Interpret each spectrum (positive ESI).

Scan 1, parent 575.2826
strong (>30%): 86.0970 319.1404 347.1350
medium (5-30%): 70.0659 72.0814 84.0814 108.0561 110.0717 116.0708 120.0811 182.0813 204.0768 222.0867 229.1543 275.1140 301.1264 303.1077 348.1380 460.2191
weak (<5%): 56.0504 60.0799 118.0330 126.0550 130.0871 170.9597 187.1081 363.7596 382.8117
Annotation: Fragments with one fitting formula: 120.0811 C8H10N+, 116.0708 C5H10NO2+, 110.0717 C5H8N3+, 86.0970 C5H12N+, 84.0814 C5H10N+, 72.0814 C4H10N+, 70.0659 C4H8N+. Commonly read as 86.0970 (leucine or isoleucine immonium), 84.0814 (lysine or pipecolate immonium), 70.0659 (proline immonium), though other structures fit. RT = 180 s

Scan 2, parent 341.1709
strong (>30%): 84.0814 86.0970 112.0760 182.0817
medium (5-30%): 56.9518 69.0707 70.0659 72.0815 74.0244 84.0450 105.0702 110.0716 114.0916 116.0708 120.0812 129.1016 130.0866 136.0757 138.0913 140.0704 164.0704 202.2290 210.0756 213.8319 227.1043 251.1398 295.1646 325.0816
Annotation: Best ion formula, uncertain: C16H25N2O6+. This scan alone may not settle the call. Confidence 0.83. RT = 179 s.
Peak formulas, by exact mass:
- 295.1646 C15H23N2O4+ loss of CH2O2
- 251.1398 C13H19N2O3+ loss of C3H6O3
- 210.0756 C10H12NO4+
- 182.0817 C9H12NO3+
- 164.0704 C9H10NO2+
- 140.0704 C7H10NO2+
- 138.0913 C8H12NO+
- 136.0757 C8H10NO+
- 130.0866 C6H12NO2+
- 129.1016 C6H13N2O+
- 120.0812 C8H10N+
- 116.0708 C5H10NO2+
- 114.0916 C6H12NO+
- 112.0760 C6H10NO+
- 105.0702 C8H9+
- 86.0970 C5H12N+
- 84.0814 C5H10N+
- 84.0450 C4H6NO+
- 74.0244 C2H4NO2+
- 72.0815 C4H10N+
- 70.0659 C4H8N+
- 69.0707 C5H9+

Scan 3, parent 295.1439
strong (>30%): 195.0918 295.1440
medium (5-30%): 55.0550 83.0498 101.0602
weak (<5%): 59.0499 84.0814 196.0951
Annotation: Tentatively 5-(2-phenylbenzimidazol-1-yl)pentanoic acid, O=C(O)CCCCn1c(-c2ccccc2)nc2ccccc21 (C18H18N2O2, [M+H]+). Confidence 0.62. RT = 179 s.
Chance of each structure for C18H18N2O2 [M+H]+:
- 5-(2-phenylbenzimidazol-1-yl)pentanoic acid, O=C(O)CCCCn1c(-c2ccccc2)nc2ccccc21, p=0.62
- 5-(acridin-9-ylamino)pentanoic acid, O=C(O)CCCCNc1c2ccccc2nc2ccccc12, p=0.03
- other, p=0.35
Peak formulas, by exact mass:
- 295.1440 C18H19N2O2+ (precursor)
- 195.0918 C13H11N2+
- 101.0602 C5H9O2+
- 83.0498 C5H7O+
- 55.0550 C4H7+

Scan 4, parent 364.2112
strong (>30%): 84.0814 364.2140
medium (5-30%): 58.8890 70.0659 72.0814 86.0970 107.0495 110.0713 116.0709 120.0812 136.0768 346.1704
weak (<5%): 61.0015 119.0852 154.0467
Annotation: Best ion formula, uncertain: C20H30NO5+. Confidence 0.51. RT = 178 s.
Peak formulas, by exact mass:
- 364.2140 C20H30NO5+ (precursor)
- 136.0768 C8H10NO+
- 120.0812 C8H10N+
- 119.0852 C9H11+
- 116.0709 C5H10NO2+
- 107.0495 C7H7O+
- 86.0970 C5H12N+
- 84.0814 C5H10N+
- 72.0814 C4H10N+
- 70.0659 C4H8N+

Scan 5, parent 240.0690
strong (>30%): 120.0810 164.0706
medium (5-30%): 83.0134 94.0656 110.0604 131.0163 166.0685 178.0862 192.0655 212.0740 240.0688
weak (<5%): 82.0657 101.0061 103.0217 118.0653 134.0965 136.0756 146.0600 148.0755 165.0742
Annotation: Best ion formula, uncertain: C11H14NO3S+. Confidence 0.58. RT = 177 s.
Chance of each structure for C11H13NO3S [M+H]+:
- CSCCC1C(=O)OCc2ccc(C=O)n21, p=0.10
- other, p=0.90
Peak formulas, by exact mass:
- 240.0688 C11H14NO3S+ (precursor)
- 212.0740 C10H14NO2S+ loss of CO
- 192.0655 C10H10NO3+ loss of CH4S
- 178.0862 C10H12NO2+ loss of CH2OS
- 166.0685 C9H12NS+ loss of C2H2O3
- 164.0706 C9H10NO2+ loss of C2H4OS
- 146.0600 C9H8NO+ loss of C2H6O2S
- 134.0965 C9H12N+
- 131.0163 C5H7O2S+
- 120.0810 C8H10N+
- 118.0653 C8H8N+
- 110.0604 C6H8NO+
- 94.0656 C6H8N+
- 83.0134 C4H3O2+

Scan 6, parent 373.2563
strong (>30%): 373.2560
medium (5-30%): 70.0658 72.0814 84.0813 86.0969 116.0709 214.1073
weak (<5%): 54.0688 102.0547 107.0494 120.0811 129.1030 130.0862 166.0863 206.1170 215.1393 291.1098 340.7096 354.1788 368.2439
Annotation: Fragments with one fitting formula: 130.0862 C6H12NO2+, 129.1030 C6H13N2O+, 120.0811 C8H10N+, 116.0709 C5H10NO2+, 107.0494 C7H7O+, 102.0547 C4H8NO2+, 86.0969 C5H12N+, 84.0813 C5H10N+, 72.0814 C4H10N+, 70.0658 C4H8N+. Commonly read as 120.0811 (phenylalanine immonium), 86.0969 (leucine or isoleucine immonium), 84.0813 (lysine or pipecolate immonium), though other structures fit. RT = 181 s

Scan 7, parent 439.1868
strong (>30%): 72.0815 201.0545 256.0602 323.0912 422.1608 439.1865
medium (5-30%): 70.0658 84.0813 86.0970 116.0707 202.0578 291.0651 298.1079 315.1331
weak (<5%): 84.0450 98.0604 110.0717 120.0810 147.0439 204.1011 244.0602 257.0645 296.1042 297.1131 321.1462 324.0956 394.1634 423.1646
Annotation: Likely formula C24H26N2O6 ([M+H]+, ion C24H27N2O6+). Confidence 0.86. RT = 178 s.
Peak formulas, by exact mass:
- 439.1865 C24H27N2O6+ (precursor)
- 422.1608 C24H24NO6+ loss of NH3
- 323.0912 C19H15O5+
- 298.1079 C17H16NO4+
- 291.0651 C18H11O4+
- 256.0602 C14H10NO4+
- 201.0545 C12H9O3+
- 116.0707 C5H10NO2+
- 86.0970 C5H12N+
- 84.0813 C5H10N+
- 84.0450 C4H6NO+
- 72.0815 C4H10N+
- 70.0658 C4H8N+

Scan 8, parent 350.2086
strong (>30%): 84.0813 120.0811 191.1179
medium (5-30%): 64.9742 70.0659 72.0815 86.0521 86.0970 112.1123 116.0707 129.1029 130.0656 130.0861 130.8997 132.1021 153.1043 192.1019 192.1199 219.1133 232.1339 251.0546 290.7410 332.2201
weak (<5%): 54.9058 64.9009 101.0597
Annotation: Likely formula C18H27N3O4 ([M+H]+, ion C18H28N3O4+). Confidence 0.74. RT = 180 s.
Chance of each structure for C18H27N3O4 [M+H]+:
- Ala-Phe-Leu, CC(C)CC(NC(=O)C(Cc1ccccc1)NC(=O)C(C)N)C(=O)O, p=0.18
- other, p=0.82
Peak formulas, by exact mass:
- 232.1339 C14H18NO2+
- 219.1133 C12H15N2O2+
- 192.1019 C11H14NO2+
- 191.1179 C11H15N2O+
- 132.1021 C6H14NO2+
- 130.0861 C6H12NO2+
- 130.0656 C9H8N+
- 129.1029 C6H13N2O+
- 120.0811 C8H10N+
- 116.0707 C5H10NO2+
- 112.1123 C7H14N+
- 101.0597 C5H9O2+
- 86.0970 C5H12N+
- 84.0813 C5H10N+
- 72.0815 C4H10N+
- 70.0659 C4H8N+

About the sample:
Sample origin: Rattus norvegicus
Acquired on: Q Exactive
Preparation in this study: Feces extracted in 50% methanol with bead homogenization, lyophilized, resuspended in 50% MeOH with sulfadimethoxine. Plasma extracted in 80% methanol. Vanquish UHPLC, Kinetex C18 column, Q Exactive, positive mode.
Run details: strain: Sprague Dawley; latitude and longitude as deposited: 42.06 N, 87.67 W; material: feces; extract: methanol-water methanol-water (1:1); treatment: prebiotic diet (GOS and polydextrose); method: C18 reverse phase, positive mode, Q Exactive; time: time point 1
Data set: ONR Primary - Stool and Plasma
Tags: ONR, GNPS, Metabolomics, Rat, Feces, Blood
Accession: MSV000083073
